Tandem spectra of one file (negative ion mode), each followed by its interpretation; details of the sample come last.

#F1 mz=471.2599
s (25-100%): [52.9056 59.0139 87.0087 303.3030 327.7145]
Best ion formula, uncertain: C24H39O9-. Another ion of the same compound would help confirm this. The spectrum may be mixed. RT = 12.4 min Collision energy 30.
Peaks:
- 87.0087 C3H3O3-
- 59.0139 C2H3O2-

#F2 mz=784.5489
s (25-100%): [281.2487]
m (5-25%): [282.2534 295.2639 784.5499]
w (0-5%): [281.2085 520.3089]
Best ion formula, uncertain: C43H79NO9P-. RT = 12.4 min Collision energy 30.
Ranked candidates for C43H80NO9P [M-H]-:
- CCCCCCCCC=CCCCCCCCC(=O)OCC(COP(=O)(O)OCCNC(C)=O)OC(=O)CCCCCCCC=CCCCCCCCC, p=7%
- CCCCCCCCC=CCCCCCCCC(=O)OCC(COP(=O)(O)OCC(N)C(C)=O)OC(=O)CCCCCCCC=CCCCCCCCC, p=3%
- CCCCCCC=CCCCCCCCCCC(=O)OCC(COP(=O)(O)OCCNC(=O)CCCCCCCC=CCCCCCCCC)OC(C)=O, p=3%
- not listed, p=87%
Peaks:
- 784.5499 C43H79NO9P- (precursor)
- 295.2639 C19H35O2-
- 281.2487 C18H33O2-

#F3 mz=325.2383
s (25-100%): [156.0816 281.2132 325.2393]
The ion is C19H33O4-. A better scan would help confirm this. The spectrum may be mixed. RT = 12.4 min Collision energy 30.
Peaks:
- 325.2393 C19H33O4- (precursor)
- 281.2132 C17H29O3-

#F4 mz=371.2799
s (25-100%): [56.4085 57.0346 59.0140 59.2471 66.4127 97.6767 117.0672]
The ion is C21H39O5-. Some main peaks are unassigned, so the spectrum may be mixed. The spectrum may be mixed. RT = 12.4 min Collision energy 30.

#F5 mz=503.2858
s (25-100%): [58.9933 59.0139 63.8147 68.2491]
Best ion formula, uncertain: C25H43O10-. Another ion of the same compound would help confirm this. The spectrum may be mixed. RT = 12.4 min Collision energy 30.
Peaks:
- 59.0139 C2H3O2-

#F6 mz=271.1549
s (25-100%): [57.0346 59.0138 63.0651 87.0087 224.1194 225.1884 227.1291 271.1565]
Best ion formula, uncertain: C14H23O5-. A better scan would help confirm this. The spectrum may be mixed. RT = 12.4 min Collision energy 30.
Peaks:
- 271.1565 C14H23O5- (precursor)
- 227.1291 C12H19O4-
- 87.0087 C3H3O3-
- 59.0138 C2H3O2-
- 57.0346 C3H5O-

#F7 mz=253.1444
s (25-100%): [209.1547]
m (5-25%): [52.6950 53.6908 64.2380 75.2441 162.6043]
C14H21O4-; most likely C14H22O4 as [M-H]-. No structure assigned. A better scan would help confirm this. The spectrum may be mixed. RT = 12.4 min Collision energy 30.
Ranked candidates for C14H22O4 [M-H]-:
- C=C1C(=O)OC(CCCCCCCC)C1C(=O)O, p=23%
- 4-methyl-2-octyl-5-oxo-2H-furan-3-carboxylic acid, CCCCCCCCC1OC(=O)C(C)=C1C(=O)O, p=3%
- not listed, p=74%
Peaks:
- 209.1547 C13H21O2-

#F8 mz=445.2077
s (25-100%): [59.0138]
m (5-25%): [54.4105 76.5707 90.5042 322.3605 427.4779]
Best ion formula, uncertain: C21H33O10-. A better scan would help confirm this. The spectrum may be mixed. RT = 12.4 min Collision energy 30.
Peaks:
- 59.0138 C2H3O2-

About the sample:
Organism: Caenorhabditis elegans
Mass spectrometer: Thermo Orbitrap ID-X Tribrid
Study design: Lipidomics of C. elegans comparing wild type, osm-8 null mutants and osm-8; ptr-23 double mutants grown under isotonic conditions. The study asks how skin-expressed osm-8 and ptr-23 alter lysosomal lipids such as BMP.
Sample: genotype: osm-8(dr170) ptr-23(dr180) double mutant; time: day 1 adult; medium: NGM plates with OP50, 51 mM NaCl; material: whole worms (day 1 adults); method: negative mode lipidomics, C18
Title: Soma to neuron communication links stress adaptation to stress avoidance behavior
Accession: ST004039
